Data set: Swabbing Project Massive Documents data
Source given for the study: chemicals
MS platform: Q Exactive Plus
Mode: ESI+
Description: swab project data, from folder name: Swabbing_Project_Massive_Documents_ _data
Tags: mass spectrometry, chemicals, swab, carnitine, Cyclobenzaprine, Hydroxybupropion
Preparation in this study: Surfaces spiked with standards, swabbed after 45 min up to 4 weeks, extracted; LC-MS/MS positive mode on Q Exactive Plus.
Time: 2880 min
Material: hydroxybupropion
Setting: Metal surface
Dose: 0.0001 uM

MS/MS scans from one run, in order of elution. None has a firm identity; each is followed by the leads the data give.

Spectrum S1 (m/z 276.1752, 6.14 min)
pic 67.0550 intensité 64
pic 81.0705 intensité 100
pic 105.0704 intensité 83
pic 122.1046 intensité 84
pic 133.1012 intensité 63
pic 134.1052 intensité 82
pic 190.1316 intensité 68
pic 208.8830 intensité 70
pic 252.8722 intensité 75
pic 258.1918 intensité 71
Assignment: Tentative composition C20H22N+. This scan alone may not settle the call.

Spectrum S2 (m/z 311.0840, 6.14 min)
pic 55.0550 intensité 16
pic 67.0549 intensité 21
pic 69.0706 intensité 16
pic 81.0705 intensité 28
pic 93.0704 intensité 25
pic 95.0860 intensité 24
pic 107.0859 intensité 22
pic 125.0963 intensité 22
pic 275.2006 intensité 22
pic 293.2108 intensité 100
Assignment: By mass alone: 107.0859 C8H11+, 95.0860 C7H11+, 93.0704 C7H9+, 81.0705 C6H9+, 69.0706 C5H9+, 67.0549 C5H7+, 55.0550 C4H7+. No formula scored well. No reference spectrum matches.

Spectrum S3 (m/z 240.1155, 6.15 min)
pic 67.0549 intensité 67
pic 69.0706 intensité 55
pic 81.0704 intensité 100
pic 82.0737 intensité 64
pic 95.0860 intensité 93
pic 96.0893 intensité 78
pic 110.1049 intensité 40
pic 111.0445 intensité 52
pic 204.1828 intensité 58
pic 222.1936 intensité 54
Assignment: By mass alone: 95.0860 C7H11+, 81.0704 C6H9+, 69.0706 C5H9+, 67.0549 C5H7+. No formula scored well. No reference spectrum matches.

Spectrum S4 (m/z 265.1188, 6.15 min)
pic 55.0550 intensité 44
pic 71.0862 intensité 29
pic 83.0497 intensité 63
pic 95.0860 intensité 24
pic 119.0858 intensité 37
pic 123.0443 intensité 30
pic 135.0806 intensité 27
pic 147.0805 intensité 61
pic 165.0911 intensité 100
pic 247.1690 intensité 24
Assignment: Tentative composition C13H17N2O4+.
Peak assignments: 55.0550 = C4H7+ | 71.0862 = C5H11+ | 83.0497 = C5H7O+ | 95.0860 = C7H11+ | 119.0858 = C9H11+ | 123.0443 = C7H7O2+ | 135.0806 = C9H11O+ | 147.0805 = C10H11O+ | 165.0911 = C10H13O2+

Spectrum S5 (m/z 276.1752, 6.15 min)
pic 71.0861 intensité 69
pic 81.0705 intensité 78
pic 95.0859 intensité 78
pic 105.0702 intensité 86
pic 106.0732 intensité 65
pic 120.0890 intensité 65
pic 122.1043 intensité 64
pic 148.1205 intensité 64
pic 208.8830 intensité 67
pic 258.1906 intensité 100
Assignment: Tentative composition C20H22N+. This scan alone may not settle the call.

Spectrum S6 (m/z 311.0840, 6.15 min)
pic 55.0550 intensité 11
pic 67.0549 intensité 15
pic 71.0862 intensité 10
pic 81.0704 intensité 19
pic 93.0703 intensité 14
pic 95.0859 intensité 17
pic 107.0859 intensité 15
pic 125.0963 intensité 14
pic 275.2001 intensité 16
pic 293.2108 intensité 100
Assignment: By mass alone: 107.0859 C8H11+, 95.0859 C7H11+, 93.0703 C7H9+, 81.0704 C6H9+, 71.0862 C5H11+, 67.0549 C5H7+, 55.0550 C4H7+. No formula scored well. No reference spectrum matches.

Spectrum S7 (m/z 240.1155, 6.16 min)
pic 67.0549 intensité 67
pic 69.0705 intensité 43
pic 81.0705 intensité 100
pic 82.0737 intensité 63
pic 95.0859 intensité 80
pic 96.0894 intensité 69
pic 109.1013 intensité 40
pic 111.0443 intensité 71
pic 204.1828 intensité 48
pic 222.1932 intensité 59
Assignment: By mass alone: 109.1013 C8H13+, 95.0859 C7H11+, 81.0705 C6H9+, 69.0705 C5H9+, 67.0549 C5H7+. No formula scored well. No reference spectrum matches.

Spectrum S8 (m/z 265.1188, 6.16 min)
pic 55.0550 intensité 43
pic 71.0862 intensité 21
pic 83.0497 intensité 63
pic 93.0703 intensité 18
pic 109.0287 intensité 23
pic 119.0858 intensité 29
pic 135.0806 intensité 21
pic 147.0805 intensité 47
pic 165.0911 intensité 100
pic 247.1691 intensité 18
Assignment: Tentative composition C13H17N2O4+.
Peak assignments: 55.0550 = C4H7+ | 71.0862 = C5H11+ | 83.0497 = C5H7O+ | 93.0703 = C7H9+ | 109.0287 = C6H5O2+ | 119.0858 = C9H11+ | 135.0806 = C9H11O+ | 147.0805 = C10H11O+ | 165.0911 = C10H13O2+

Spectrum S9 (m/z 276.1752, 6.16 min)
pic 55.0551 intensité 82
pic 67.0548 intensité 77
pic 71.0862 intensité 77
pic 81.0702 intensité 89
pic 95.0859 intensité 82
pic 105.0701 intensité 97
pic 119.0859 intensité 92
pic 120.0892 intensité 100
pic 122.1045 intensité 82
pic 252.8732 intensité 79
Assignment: Tentative composition C20H22N+. This scan alone may not settle the call.
Peak assignments: 55.0551 = C4H7+ | 67.0548 = C5H7+ | 71.0862 = C5H11+ | 81.0702 = C6H9+ | 95.0859 = C7H11+ | 105.0701 = C8H9+ | 119.0859 = C9H11+

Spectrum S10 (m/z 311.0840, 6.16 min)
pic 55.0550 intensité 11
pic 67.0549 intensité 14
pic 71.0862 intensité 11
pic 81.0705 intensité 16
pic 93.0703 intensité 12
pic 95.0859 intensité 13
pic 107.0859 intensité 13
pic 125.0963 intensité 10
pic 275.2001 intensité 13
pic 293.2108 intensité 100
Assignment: By mass alone: 107.0859 C8H11+, 95.0859 C7H11+, 93.0703 C7H9+, 81.0705 C6H9+, 71.0862 C5H11+, 67.0549 C5H7+, 55.0550 C4H7+. No formula scored well. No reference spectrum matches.

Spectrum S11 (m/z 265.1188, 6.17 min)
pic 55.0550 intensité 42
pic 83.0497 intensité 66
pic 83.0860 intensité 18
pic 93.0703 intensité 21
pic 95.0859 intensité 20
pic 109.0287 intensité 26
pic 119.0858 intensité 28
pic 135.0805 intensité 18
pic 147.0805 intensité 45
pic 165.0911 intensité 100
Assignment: Tentative composition C13H17N2O4+.
Peak assignments: 55.0550 = C4H7+ | 83.0497 = C5H7O+ | 83.0860 = C6H11+ | 93.0703 = C7H9+ | 95.0859 = C7H11+ | 109.0287 = C6H5O2+ | 119.0858 = C9H11+ | 135.0805 = C9H11O+ | 147.0805 = C10H11O+ | 165.0911 = C10H13O2+

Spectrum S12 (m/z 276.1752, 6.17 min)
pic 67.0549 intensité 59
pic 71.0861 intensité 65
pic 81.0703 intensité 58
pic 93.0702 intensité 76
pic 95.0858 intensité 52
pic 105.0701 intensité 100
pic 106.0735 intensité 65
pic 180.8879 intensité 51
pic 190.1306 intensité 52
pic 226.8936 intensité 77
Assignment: Tentative composition C20H22N+. This scan alone may not settle the call.

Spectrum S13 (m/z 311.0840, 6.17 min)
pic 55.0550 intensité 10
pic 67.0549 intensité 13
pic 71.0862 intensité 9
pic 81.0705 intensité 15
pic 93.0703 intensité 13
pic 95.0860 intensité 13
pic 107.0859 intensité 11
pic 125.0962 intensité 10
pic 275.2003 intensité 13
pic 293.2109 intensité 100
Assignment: By mass alone: 107.0859 C8H11+, 95.0860 C7H11+, 93.0703 C7H9+, 81.0705 C6H9+, 71.0862 C5H11+, 67.0549 C5H7+, 55.0550 C4H7+. No formula scored well. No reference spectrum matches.

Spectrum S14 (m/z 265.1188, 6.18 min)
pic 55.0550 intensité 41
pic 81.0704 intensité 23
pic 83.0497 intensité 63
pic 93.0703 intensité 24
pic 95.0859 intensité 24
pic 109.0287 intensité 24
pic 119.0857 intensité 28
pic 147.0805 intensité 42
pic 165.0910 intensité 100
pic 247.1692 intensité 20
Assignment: Tentative composition C13H17N2O4+.
Peak assignments: 55.0550 = C4H7+ | 81.0704 = C6H9+ | 83.0497 = C5H7O+ | 93.0703 = C7H9+ | 95.0859 = C7H11+ | 109.0287 = C6H5O2+ | 119.0857 = C9H11+ | 147.0805 = C10H11O+ | 165.0910 = C10H13O2+

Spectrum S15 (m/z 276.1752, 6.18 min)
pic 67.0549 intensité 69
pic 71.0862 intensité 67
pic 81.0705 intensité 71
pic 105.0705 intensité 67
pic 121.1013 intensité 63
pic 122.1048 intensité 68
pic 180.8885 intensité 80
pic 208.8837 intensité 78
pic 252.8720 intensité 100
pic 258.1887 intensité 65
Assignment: Ion formula C20H22N+; adduct and structure open. This scan alone may not settle the call.
